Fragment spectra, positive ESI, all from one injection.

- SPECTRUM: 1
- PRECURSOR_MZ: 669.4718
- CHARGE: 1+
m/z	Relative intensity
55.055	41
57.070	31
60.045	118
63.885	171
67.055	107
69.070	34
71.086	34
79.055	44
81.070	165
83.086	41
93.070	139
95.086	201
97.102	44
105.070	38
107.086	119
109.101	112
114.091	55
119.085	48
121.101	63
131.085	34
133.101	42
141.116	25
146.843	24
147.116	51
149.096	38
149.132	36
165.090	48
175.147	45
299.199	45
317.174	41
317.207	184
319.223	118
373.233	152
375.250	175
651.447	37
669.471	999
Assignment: Low-mass fragments fit 107.086 C8H11+, 95.086 C7H11+, 93.070 C7H9+, 81.070 C6H9+, 60.045 C2H6NO+. No confident formula. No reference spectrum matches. Observed at 7.7 min.

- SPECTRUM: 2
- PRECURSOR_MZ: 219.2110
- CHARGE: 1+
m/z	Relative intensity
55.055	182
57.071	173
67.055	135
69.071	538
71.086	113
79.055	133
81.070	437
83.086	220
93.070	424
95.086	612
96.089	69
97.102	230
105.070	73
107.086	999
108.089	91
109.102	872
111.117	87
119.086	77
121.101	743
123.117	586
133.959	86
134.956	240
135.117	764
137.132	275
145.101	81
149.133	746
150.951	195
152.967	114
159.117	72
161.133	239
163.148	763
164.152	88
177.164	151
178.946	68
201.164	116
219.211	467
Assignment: Low-mass fragments fit 163.148 C12H19+, 149.133 C11H17+, 109.102 C8H13+, 107.086 C8H11+, 95.086 C7H11+. No confident formula. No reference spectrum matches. Observed at 7.8 min.

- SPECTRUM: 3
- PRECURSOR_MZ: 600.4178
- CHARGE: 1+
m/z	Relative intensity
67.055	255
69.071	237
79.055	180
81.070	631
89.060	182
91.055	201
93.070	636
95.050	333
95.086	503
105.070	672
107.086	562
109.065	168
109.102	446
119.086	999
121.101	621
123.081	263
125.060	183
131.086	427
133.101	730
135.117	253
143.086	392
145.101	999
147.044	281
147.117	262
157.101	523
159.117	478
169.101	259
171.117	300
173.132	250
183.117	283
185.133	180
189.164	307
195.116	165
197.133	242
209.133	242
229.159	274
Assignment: Low-mass fragments fit 145.101 C11H13+, 119.086 C9H11+, 105.070 C8H9+, 93.070 C7H9+, 81.070 C6H9+. No confident formula. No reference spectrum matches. Observed at 7.8 min.

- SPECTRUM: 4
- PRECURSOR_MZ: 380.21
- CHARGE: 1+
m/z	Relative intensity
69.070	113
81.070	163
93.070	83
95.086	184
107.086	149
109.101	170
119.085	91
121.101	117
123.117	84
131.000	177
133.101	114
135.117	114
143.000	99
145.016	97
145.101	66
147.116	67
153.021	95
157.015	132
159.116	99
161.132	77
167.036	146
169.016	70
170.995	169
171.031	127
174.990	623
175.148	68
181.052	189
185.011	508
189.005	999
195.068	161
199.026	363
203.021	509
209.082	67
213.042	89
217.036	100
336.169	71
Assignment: Likely metal adduct ion. Observed at 7.8 min.

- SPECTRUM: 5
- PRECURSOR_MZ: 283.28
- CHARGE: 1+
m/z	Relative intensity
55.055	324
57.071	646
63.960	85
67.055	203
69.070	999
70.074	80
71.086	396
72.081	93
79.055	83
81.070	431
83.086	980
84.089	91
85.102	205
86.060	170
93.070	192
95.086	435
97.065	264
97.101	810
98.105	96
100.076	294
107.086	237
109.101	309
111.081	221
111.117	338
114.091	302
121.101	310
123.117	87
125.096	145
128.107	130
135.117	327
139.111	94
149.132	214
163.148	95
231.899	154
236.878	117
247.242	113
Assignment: Low-mass fragments fit 83.086 C6H11+, 81.070 C6H9+, 71.086 C5H11+, 69.070 C5H9+, 67.055 C5H7+. No confident formula. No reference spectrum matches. Observed at 7.7 min.

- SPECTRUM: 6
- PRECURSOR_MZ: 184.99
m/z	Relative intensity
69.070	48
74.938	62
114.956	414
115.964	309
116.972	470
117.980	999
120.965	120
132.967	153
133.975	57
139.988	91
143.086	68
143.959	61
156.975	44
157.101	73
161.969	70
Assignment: Likely inorganic or metal-containing ion. Observed at 7.7 min.

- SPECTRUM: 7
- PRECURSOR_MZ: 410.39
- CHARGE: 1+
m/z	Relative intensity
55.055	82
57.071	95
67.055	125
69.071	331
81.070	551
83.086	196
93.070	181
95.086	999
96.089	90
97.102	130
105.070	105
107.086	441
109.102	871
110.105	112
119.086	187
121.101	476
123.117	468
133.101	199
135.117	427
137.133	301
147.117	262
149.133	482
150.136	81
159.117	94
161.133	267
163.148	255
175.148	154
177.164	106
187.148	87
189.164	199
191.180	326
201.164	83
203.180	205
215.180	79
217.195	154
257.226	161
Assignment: Low-mass fragments fit 149.133 C11H17+, 123.117 C9H15+, 109.102 C8H13+, 95.086 C7H11+, 81.070 C6H9+. No confident formula. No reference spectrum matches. Observed at 7.8 min.

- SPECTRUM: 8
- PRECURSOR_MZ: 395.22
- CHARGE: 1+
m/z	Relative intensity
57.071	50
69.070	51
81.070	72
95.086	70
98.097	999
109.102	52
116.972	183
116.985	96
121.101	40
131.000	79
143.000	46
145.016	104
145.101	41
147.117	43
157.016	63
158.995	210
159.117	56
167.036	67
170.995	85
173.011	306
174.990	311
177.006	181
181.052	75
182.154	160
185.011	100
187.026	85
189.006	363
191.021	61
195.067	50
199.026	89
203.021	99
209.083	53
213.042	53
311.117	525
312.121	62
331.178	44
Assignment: Low-mass fragments fit 159.117 C12H15+, 109.102 C8H13+, 98.097 C6H12N+, 95.086 C7H11+, 81.070 C6H9+. No confident formula. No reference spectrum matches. Observed at 7.8 min.

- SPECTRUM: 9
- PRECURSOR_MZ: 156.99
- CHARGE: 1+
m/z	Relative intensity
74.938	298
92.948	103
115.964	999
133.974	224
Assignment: Likely inorganic or metal-containing ion. Observed at 7.7 min.

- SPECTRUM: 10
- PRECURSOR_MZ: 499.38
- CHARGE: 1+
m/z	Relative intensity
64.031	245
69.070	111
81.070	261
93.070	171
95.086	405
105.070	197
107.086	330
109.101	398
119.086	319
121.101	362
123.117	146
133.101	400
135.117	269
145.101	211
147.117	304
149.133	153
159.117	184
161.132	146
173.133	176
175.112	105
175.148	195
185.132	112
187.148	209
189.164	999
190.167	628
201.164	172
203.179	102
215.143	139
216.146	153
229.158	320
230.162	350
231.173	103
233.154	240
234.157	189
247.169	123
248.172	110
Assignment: Low-mass fragments fit 147.117 C11H15+, 119.086 C9H11+, 109.101 C8H13+, 107.086 C8H11+, 95.086 C7H11+. No confident formula. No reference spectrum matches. Observed at 7.7 min.

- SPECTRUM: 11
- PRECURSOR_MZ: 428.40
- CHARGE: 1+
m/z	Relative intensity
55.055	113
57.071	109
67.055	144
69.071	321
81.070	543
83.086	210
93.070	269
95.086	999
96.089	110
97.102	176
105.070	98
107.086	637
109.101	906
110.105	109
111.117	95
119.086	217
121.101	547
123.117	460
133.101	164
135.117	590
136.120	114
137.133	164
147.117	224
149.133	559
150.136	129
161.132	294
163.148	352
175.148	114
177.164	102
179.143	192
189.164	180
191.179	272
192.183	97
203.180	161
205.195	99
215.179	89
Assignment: Low-mass fragments fit 149.133 C11H17+, 109.101 C8H13+, 107.086 C8H11+, 95.086 C7H11+, 81.070 C6H9+. No confident formula. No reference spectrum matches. Observed at 7.8 min.

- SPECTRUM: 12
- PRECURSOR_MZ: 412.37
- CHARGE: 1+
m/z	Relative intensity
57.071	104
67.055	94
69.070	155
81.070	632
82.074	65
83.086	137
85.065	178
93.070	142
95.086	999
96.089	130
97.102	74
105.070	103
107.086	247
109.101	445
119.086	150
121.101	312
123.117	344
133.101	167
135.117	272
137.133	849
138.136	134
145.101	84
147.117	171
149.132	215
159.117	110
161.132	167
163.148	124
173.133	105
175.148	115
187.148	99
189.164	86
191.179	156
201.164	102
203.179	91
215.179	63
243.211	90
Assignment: Low-mass fragments fit 137.133 C10H17+, 123.117 C9H15+, 109.101 C8H13+, 95.086 C7H11+, 81.070 C6H9+. No confident formula. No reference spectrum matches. Observed at 7.9 min.

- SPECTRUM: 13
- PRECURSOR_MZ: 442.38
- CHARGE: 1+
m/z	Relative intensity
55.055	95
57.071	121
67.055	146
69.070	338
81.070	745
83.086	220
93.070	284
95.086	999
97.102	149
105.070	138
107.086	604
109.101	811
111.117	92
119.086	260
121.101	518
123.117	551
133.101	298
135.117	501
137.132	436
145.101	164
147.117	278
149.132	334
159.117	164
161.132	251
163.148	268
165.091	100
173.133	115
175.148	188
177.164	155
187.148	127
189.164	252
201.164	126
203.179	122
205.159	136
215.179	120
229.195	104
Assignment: Low-mass fragments fit 123.117 C9H15+, 109.101 C8H13+, 107.086 C8H11+, 95.086 C7H11+, 81.070 C6H9+. No confident formula. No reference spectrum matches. Observed at 7.8 min.

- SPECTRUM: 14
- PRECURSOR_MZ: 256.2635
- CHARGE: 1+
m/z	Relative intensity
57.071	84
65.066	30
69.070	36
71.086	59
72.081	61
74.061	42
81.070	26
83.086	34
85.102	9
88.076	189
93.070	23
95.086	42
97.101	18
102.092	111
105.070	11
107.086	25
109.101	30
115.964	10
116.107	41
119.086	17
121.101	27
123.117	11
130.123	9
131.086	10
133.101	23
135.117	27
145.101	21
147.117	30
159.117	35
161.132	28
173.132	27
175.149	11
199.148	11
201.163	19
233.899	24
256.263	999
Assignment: Low-mass fragments fit 102.092 C5H12NO+, 88.076 C4H10NO+, 74.061 C3H8NO+, 72.081 C4H10N+, 71.086 C5H11+. No confident formula. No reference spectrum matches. Observed at 7.7 min.

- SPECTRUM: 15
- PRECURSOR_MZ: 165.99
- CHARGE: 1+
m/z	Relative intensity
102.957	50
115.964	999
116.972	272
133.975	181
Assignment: Likely inorganic or metal-containing ion. Observed at 7.8 min.

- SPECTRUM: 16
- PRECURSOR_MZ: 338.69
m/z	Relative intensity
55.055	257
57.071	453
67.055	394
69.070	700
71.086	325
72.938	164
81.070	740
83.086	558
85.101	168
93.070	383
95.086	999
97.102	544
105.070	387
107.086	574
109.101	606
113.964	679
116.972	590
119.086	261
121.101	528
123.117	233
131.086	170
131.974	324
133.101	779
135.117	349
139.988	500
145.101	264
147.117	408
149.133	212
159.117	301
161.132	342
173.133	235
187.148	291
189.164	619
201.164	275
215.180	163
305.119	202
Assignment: Low-mass fragments fit 109.101 C8H13+, 107.086 C8H11+, 95.086 C7H11+, 81.070 C6H9+, 69.070 C5H9+. No confident formula. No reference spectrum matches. Observed at 7.7 min.

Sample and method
Sample origin: Euphorbiaceae
Mass spectrometer: Q-Exactive Plus
Preparation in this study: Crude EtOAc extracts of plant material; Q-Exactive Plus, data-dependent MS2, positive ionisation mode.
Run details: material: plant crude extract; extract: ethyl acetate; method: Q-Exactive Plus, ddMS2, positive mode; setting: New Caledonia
Title: New Caledonian Euphorbiaceae part1
